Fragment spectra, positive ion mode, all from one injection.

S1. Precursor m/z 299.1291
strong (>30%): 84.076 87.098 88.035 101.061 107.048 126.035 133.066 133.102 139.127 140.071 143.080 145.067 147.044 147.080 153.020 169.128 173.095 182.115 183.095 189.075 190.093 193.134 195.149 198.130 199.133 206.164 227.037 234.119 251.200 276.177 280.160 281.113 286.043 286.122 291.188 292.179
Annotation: Ion formula probably C18H19O4+. It comes off at 224 s.

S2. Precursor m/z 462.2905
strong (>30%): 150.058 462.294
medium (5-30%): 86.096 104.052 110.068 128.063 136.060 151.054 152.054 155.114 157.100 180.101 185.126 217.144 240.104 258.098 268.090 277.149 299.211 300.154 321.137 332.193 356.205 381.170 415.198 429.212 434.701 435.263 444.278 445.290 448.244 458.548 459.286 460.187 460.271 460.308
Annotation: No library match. Formula candidates: C23H44NO6S+ 0.33. Losses from the precursor: H2O to 444.278. Small ions: 86.096 C5H12N+. Often a marker: 86.096 (leucine or isoleucine immonium); isomers are possible. It comes off at 228 s.

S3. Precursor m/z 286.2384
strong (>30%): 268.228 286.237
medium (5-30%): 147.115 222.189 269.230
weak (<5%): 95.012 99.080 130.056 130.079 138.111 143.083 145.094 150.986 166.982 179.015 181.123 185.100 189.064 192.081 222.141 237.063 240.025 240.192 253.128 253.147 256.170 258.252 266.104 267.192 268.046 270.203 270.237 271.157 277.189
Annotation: Ion formula probably C16H32NO3+. It comes off at 227 s.

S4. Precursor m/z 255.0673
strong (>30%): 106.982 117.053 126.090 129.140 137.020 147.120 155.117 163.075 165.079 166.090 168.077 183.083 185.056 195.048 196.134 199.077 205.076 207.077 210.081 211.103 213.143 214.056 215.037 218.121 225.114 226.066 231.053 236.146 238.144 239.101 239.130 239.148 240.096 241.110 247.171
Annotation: Ion formula probably C15H11O4+. This scan alone may not settle the call. It comes off at 228 s.

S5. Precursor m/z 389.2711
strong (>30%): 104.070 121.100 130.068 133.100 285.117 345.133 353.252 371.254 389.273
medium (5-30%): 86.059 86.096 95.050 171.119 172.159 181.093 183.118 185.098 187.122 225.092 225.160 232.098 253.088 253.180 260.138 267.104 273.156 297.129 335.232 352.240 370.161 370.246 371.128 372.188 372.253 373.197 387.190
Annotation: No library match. No confident formula. Small ions: 104.070 C4H10NO2+, 86.096 C5H12N+. Often a marker: 86.096 (leucine or isoleucine immonium); isomers are possible. It comes off at 234 s.

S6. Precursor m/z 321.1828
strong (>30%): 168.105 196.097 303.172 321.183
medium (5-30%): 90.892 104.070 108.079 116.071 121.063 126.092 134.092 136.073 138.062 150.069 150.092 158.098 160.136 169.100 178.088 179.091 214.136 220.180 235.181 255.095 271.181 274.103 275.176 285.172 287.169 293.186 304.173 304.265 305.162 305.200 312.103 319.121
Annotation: Likely formula C17H24N2O4 ([M+H]+, ion C17H25N2O4+). This scan alone may not settle the call. It comes off at 233 s.
Assigned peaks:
104.070 C4H10NO2+
108.079 C7H10N+
116.071 C5H10NO2+
126.092 C7H12NO+
150.092 C9H12NO+
169.100 C13H13+
196.097 C10H14NO3+
235.181 C14H23N2O+ (loss of C3H2O3)
275.176 C16H23N2O2+ (loss of CH2O2)
293.186 C16H25N2O3+ (loss of CO)
303.172 C17H23N2O3+ (loss of H2O)
321.183 C17H25N2O4+ precursor

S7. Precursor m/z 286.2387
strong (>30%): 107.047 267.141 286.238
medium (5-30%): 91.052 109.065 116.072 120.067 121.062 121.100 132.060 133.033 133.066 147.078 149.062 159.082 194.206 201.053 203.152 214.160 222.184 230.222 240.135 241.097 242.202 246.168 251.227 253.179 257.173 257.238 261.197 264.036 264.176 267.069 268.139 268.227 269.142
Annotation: Ion formula probably C16H32NO3+. Some main peaks are unassigned, so the spectrum may be mixed. It comes off at 229 s.

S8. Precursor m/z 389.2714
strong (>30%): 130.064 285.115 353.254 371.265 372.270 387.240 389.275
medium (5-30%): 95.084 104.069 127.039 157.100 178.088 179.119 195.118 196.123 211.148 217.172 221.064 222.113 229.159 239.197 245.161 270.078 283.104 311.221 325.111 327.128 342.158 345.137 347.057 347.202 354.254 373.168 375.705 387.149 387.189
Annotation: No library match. No confident formula. It comes off at 233 s.

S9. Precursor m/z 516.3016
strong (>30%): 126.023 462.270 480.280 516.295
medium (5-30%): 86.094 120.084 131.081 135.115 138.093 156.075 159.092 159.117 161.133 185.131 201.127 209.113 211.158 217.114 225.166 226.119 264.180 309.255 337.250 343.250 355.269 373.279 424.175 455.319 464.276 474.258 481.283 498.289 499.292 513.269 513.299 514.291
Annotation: Likely formula C26H45NO7S ([M+H]+, ion C26H46NO7S+). Likely class: Steroids and steroid derivatives. It comes off at 238 s.
Candidates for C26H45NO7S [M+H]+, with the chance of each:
taurohyocholic acid, CC(CCC(=O)NCCS(=O)(=O)O)C1CCC2C3C(O)C(O)C4CC(O)CCC4(C)C3CCC12C 0.14
CC(CCC(=O)NCCS(=O)(=O)O)C1CCC2C3(O)CCC4CC(O)CCC4(C)C3CC(O)C12C 0.05
none of these 0.81
Assigned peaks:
120.084 C5H14NS+
126.023 C2H8NO3S+
159.117 C12H15+
161.133 C12H17+
201.127 C14H17O+
225.166 C14H25S+
309.255 C23H33+
337.250 C24H33O+
343.250 C19H35O5+
373.279 C21H41O3S+
462.270 C26H40NO4S+ (loss of 3 H2O)
480.280 C26H42NO5S+ (loss of 2 H2O)
498.289 C26H44NO6S+ (loss of H2O)
516.295 C26H46NO7S+ precursor

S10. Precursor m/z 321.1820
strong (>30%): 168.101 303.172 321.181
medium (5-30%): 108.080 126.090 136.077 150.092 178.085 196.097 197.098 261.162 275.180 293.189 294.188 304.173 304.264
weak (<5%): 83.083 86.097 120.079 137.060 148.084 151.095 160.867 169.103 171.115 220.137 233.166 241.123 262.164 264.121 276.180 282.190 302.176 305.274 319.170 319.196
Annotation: Likely formula C17H24N2O4 ([M+H]+, ion C17H25N2O4+). It comes off at 232 s.
Assigned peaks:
86.097 C5H12N+
108.080 C7H10N+
126.090 C7H12NO+
137.060 C8H9O2+
150.092 C9H12NO+
168.101 C9H14NO2+
178.085 C10H12NO2+
196.097 C10H14NO3+
261.162 C15H21N2O2+ (loss of C2H4O2)
303.172 C17H23N2O3+ (loss of H2O)
321.181 C17H25N2O4+ precursor

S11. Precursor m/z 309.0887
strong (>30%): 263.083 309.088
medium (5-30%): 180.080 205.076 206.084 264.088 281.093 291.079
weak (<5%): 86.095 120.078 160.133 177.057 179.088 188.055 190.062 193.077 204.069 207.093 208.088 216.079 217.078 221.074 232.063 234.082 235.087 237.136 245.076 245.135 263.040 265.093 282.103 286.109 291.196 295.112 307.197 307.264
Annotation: Likely Flazin, O=C(O)c1cc2c([nH]c3ccccc32)c(-c2ccc(CO)o2)n1 (C17H12N2O4, [M+H]+). Likely class: Harmala alkaloids. It comes off at 236 s.
Candidates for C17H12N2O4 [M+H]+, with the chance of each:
Flazin, O=C(O)c1cc2c([nH]c3ccccc32)c(-c2ccc(CO)o2)n1 0.78
none of these 0.22
Assigned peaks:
180.080 C13H10N+
205.076 C14H9N2+
207.093 C14H11N2+
235.087 C15H11N2O+ (loss of C2H2O3)
263.083 C16H11N2O2+ (loss of CH2O2)
281.093 C16H13N2O3+ (loss of CO)
309.088 C17H13N2O4+ precursor

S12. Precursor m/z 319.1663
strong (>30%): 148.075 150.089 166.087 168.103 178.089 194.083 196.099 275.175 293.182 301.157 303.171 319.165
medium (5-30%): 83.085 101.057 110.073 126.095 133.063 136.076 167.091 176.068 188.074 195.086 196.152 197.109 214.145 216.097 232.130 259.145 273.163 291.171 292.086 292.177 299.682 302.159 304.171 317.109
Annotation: Likely formula C17H22N2O4 ([M+H]+, ion C17H23N2O4+). It comes off at 229 s.
Assigned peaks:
83.085 C6H11+
136.076 C8H10NO+
148.075 C9H10NO+
166.087 C9H12NO2+
168.103 C9H14NO2+
197.109 C13H13N2+
214.145 C11H20NO3+
259.145 C15H19N2O2+ (loss of C2H4O2)
275.175 C16H23N2O2+ (loss of CO2)
291.171 C16H23N2O3+ (loss of CO)
301.157 C17H21N2O3+ (loss of H2O)
319.165 C17H23N2O4+ precursor

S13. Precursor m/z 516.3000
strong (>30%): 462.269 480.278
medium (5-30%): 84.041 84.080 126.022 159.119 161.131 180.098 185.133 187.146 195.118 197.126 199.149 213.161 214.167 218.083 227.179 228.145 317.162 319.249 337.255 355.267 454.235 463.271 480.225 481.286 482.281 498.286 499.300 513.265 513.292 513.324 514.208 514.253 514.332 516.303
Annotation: Tentatively taurohyocholic acid, CC(CCC(=O)NCCS(=O)(=O)O)C1CCC2C3C(O)C(O)C4CC(O)CCC4(C)C3CCC12C (C26H45NO7S, [M+H]+). It comes off at 239 s.
Candidates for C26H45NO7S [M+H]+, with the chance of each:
taurohyocholic acid, CC(CCC(=O)NCCS(=O)(=O)O)C1CCC2C3C(O)C(O)C4CC(O)CCC4(C)C3CCC12C 0.53
CC(CCC(=O)NCCS(=O)(=O)O)C1CCC2C3CC(O)C4CC(O)CCC4(C)C3CC(O)C12C 0.07
CC(CCC(=O)NCCS(=O)(=O)O)C1CCC2C3(O)CCC4CC(O)CCC4(C)C3CC(O)C12C 0.05
none of these 0.35
Assigned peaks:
84.080 C5H10N+
126.022 C2H8NO3S+
185.133 C14H17+
187.146 C14H19+
195.118 C15H15+
199.149 C15H19+
218.083 C9H16NO3S+
227.179 C17H23+
319.249 C17H35O5+
355.267 C21H39O2S+
462.269 C26H40NO4S+ (loss of 3 H2O)
480.278 C26H42NO5S+ (loss of 2 H2O)
498.286 C26H44NO6S+ (loss of H2O)
516.303 C26H46NO7S+ precursor

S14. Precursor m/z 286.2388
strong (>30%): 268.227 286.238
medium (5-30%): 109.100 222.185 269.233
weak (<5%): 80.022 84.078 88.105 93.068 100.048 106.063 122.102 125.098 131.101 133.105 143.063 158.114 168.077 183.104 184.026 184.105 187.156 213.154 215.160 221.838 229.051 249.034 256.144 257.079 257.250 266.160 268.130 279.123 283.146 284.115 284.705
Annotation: Likely formula C16H31NO3 ([M+H]+, ion C16H32NO3+). It comes off at 226 s.
Assigned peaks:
109.100 C8H13+
222.185 C14H24NO+ (loss of C2H8O2)
268.227 C16H30NO2+ (loss of H2O)
286.238 C16H32NO3+ precursor

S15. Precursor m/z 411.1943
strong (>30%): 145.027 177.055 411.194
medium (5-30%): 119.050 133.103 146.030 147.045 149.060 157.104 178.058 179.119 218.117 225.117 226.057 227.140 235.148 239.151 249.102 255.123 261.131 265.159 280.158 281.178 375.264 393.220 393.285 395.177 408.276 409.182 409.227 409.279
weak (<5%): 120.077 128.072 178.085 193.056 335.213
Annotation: Likely formula C23H26N2O5 ([M+H]+, ion C23H27N2O5+). It comes off at 235 s.
Candidates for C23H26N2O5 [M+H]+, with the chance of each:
COc1cc(C=CC(=O)NCCCCNC(=O)C=Cc2ccc(O)cc2)ccc1O 0.38
COc1ccc(C=CC(=O)NCCCCNC(=O)C=Cc2cccc(O)c2)cc1O 0.09
Coumaroyl feruloylputrescine, COc1cc(C=CC(=O)N(CCCCN)C(=O)C=Cc2ccc(O)cc2)ccc1O 0.04
none of these 0.49
Assigned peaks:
119.050 C8H7O+
128.072 C6H10NO2+
145.027 C9H5O2+
147.045 C9H7O2+
149.060 C9H9O2+
177.055 C10H9O3+
178.085 C10H12NO2+
179.119 C10H15N2O+
218.117 C13H16NO2+
227.140 C11H19N2O3+
235.148 C18H19+
249.102 C16H13N2O+
255.123 C13H19O5+
265.159 C19H21O+
411.194 C23H27N2O5+ precursor

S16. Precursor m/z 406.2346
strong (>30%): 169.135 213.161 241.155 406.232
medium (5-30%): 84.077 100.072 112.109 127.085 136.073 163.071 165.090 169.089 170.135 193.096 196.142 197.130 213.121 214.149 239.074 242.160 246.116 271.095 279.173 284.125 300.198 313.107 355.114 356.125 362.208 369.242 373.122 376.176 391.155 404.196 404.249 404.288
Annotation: Likely formula C21H31N3O5 ([M+H]+, ion C21H32N3O5+). It comes off at 222 s.
Assigned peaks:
163.071 C5H11N2O4+
165.090 C10H13O2+
193.096 C10H13N2O2+
213.161 C11H21N2O2+
241.155 C12H21N2O3+
279.173 C20H23O+
284.125 C12H18N3O5+
300.198 C19H26NO2+
362.208 C19H28N3O4+ (loss of C2H4O)
406.232 C21H32N3O5+ precursor

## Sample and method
Organism: Mus musculus
MS platform: maXis
Preparation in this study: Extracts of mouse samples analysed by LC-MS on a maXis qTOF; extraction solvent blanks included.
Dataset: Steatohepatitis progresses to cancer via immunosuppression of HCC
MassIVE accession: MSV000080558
